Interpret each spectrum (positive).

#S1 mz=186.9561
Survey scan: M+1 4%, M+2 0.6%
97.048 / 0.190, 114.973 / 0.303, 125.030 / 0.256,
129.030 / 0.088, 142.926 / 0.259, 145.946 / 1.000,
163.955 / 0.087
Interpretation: Reads as inorganic or metal-containing ion. This scan alone may not settle the call. (p = 0.78). Retention time: 1766 s. Collision energy 35.

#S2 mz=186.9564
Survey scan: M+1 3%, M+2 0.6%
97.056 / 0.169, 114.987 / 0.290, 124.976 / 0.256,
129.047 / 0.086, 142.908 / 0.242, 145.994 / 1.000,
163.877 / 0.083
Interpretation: Reads as inorganic or metal-containing ion. This scan alone may not settle the call. (p = 0.78). Retention time: 1769 s. Collision energy 35.

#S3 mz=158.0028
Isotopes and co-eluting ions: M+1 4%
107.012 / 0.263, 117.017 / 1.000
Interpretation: Reads as inorganic or metal-containing ion. This scan alone may not settle the call. (p = 0.78). Retention time: 1768 s. Collision energy 35.

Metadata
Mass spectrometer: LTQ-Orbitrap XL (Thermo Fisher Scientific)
Sample: a blank or control run
Dataset: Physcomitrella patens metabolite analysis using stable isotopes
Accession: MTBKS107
